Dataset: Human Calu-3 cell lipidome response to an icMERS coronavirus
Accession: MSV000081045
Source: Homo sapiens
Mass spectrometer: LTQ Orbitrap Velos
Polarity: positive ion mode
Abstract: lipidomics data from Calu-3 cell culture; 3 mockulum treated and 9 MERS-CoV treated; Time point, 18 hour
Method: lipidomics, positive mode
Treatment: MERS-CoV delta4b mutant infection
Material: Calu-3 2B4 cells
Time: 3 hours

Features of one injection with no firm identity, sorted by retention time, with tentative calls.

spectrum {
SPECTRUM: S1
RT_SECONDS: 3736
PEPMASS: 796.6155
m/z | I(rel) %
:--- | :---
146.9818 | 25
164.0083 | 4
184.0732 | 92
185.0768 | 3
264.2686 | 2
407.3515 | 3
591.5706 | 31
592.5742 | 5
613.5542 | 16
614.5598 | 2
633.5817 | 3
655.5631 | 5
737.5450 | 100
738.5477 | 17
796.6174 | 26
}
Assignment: Best ion formula, uncertain: C44H88NNaO7P+. Class: Glycerophospholipids. (p = 0.80).
Peak formulas, by exact mass: 146.9818: C2H5NaO4P+; 164.0083: C2H8NNaO4P+; 737.5450: C41H79NaO7P+; 796.6174: C44H88NNaO7P+ (precursor)

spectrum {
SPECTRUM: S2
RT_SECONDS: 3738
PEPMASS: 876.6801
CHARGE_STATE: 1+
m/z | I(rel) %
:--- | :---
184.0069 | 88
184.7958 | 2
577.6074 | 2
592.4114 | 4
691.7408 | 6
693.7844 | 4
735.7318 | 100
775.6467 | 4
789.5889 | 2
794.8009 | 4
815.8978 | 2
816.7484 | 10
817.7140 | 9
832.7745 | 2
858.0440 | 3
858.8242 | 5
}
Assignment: Best ion formula, uncertain: C52H95NO7P+. A better scan would help confirm this.

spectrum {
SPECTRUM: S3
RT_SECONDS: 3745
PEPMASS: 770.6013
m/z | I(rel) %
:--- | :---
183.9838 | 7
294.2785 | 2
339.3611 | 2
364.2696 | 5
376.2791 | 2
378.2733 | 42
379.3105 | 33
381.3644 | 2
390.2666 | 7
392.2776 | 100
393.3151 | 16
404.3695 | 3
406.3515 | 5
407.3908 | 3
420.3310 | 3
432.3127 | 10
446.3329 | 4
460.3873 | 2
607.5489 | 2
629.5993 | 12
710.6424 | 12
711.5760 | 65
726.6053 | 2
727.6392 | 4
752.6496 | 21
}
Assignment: A weak lead: PC O-36:3, C44H85NO7P, [M]+. (p = 0.58).
Peak formulas, by exact mass: 392.2776: C23H38NO4+; 393.3151: C28H41O+; 629.5993: C39H82O3P+

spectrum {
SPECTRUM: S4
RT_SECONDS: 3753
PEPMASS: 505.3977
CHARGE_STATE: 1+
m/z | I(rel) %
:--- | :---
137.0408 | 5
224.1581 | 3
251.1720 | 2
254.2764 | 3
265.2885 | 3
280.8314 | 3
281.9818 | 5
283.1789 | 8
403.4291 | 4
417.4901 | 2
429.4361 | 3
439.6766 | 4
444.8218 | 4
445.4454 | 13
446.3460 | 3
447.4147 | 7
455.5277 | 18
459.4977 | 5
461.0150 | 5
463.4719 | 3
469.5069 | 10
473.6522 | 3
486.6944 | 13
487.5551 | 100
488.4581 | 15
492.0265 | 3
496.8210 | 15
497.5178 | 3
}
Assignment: Best ion formula, uncertain: C30H53N2O4+. A better scan would help confirm this.

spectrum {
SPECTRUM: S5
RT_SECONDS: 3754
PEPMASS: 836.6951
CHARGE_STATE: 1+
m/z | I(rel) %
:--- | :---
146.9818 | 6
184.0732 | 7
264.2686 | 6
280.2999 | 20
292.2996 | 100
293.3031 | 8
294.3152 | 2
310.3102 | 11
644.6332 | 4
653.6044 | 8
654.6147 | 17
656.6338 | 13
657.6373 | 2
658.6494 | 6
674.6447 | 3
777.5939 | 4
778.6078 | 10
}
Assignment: A weak lead: HexCer 44:3;O2, C50H93NO8, [M+H]+. (p = 0.64).
Peak formulas, by exact mass: 264.2686: C18H34N+; 280.2999: C19H38N+; 292.2996: C20H38N+; 310.3102: C20H40NO+; 653.6044: C41H81O5+; 656.6338: C44H82NO2+; 658.6494: C44H84NO2+

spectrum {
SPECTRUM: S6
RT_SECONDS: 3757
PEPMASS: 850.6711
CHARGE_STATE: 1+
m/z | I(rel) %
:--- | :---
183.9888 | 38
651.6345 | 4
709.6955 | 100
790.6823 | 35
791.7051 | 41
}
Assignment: Best ion formula, uncertain: C48H93NNaO9+. Another ion of the same compound would help confirm this.

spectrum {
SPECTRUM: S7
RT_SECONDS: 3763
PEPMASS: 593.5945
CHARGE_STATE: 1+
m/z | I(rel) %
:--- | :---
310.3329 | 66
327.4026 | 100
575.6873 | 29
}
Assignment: Best ion formula, uncertain: C38H77N2O2+. A better scan would help confirm this. Some main peaks are unassigned, so the spectrum may be mixed.

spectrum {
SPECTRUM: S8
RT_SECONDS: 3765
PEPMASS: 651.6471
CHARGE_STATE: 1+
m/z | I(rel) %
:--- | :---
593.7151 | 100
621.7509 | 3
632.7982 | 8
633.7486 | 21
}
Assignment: Reads as inorganic or metal-containing ion. (p = 0.65)

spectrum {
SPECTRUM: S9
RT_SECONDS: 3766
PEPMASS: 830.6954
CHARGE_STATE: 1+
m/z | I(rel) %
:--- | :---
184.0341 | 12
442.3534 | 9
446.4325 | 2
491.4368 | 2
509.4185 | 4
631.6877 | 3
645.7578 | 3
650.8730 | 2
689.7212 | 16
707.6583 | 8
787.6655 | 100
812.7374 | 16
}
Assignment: Ion formula C48H97NO7P+; adduct and structure open. A better scan would help confirm this. Some main peaks are unassigned, so the spectrum may be mixed.

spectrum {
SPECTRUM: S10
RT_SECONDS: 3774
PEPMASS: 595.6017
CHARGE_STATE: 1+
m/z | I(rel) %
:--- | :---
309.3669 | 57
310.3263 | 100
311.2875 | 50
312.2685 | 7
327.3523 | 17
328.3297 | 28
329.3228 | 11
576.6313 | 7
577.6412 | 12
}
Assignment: Best ion formula, uncertain: C38H77N2O2+. The selected precursor is its M+2 isotope peak.

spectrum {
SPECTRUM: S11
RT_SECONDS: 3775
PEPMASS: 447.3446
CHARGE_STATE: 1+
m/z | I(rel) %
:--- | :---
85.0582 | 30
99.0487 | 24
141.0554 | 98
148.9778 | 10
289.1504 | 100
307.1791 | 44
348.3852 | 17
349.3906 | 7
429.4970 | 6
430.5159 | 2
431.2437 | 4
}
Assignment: Best ion formula, uncertain: C28H47O4+. Some main peaks are unassigned, so the spectrum may be mixed.

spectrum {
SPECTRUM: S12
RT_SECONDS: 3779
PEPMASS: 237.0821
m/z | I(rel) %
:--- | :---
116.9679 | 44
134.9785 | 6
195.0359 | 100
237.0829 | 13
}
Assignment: Probably not a sample metabolite as such: calcium adduct ion, CaC8H21O3S+. (p = 0.93)

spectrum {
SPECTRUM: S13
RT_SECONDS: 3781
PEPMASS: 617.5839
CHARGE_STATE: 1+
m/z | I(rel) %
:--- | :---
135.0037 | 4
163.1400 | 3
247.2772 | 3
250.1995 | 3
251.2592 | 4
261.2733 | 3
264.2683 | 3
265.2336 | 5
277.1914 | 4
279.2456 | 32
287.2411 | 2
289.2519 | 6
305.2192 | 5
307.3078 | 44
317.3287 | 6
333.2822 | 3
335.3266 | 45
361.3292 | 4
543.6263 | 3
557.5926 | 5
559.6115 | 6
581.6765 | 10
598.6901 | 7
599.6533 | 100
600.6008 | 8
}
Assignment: Best ion formula, uncertain: C41H77O3+. A better scan would help confirm this.

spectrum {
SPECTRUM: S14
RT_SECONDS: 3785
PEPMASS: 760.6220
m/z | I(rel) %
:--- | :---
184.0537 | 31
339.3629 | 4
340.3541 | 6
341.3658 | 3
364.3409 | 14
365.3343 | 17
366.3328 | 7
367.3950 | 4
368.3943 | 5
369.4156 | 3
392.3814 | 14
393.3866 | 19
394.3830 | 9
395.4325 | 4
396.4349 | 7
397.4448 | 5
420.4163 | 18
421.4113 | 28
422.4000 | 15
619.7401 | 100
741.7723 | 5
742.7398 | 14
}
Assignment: Best ion formula, uncertain: C43H87NO7P+. A better scan would help confirm this. Some main peaks are unassigned, so the spectrum may be mixed.

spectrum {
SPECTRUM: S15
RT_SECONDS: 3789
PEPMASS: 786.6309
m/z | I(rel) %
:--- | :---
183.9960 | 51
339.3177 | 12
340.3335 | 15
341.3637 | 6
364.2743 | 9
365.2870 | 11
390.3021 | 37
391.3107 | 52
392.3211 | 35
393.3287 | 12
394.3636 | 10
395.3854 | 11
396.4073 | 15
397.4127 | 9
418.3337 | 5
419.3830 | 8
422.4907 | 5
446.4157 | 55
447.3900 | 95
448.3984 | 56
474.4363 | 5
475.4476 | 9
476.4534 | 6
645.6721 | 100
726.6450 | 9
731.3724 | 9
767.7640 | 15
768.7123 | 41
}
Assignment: Best ion formula, uncertain: C45H89NO7P+. A better scan would help confirm this.

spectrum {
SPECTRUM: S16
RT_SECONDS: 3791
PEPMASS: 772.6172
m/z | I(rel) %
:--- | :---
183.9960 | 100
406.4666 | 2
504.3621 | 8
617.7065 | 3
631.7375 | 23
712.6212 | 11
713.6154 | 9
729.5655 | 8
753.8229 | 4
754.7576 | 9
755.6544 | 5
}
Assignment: Best ion formula, uncertain: C44H87NO7P+. A better scan would help confirm this.

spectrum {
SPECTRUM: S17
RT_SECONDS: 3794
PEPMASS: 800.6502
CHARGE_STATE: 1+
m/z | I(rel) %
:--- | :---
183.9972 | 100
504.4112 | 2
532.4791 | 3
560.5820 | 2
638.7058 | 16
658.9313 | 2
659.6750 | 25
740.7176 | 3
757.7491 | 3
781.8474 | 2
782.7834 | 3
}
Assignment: Best ion formula, uncertain: C46H91NO7P+. A better scan would help confirm this. Some main peaks are unassigned, so the spectrum may be mixed.

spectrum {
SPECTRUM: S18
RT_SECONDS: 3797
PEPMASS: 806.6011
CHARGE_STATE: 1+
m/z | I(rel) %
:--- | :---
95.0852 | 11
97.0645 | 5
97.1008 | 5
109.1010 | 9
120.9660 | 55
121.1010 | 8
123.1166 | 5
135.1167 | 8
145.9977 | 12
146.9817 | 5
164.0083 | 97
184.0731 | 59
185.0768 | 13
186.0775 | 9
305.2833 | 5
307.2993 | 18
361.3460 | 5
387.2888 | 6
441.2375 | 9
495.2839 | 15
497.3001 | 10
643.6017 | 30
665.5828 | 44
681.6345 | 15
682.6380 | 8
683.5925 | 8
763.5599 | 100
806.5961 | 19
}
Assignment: Best ion formula, uncertain: C45H86NNaO7P+. (p = 0.65).
Peak formulas, by exact mass: 95.0852: C7H11+; 97.0645: C6H9O+; 97.1008: C7H13+; 109.1010: C8H13+; 121.1010: C9H13+; 123.1166: C9H15+; 135.1167: C10H15+; 145.9977: C2H6NNaO3P+; 146.9817: C2H5NaO4P+; 164.0083: C2H8NNaO4P+; 305.2833: C21H37O+; 307.2993: C21H39O+; 361.3460: C25H45O+; 387.2888: C25H39O3+; 441.2375: C21H39NaO6P+; 495.2839: C25H45NaO6P+; 665.5828: C43H78NaO3+; 683.5925: C43H80NaO4+; 763.5599: C43H81NaO7P+; 806.5961: C45H86NNaO7P+ (precursor)

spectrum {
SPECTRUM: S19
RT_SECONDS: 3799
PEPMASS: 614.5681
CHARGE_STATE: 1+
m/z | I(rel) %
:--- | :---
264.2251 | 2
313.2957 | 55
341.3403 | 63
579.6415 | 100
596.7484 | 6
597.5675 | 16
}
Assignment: Ion formula C37H76NO5+; adduct and structure open. A better scan would help confirm this.
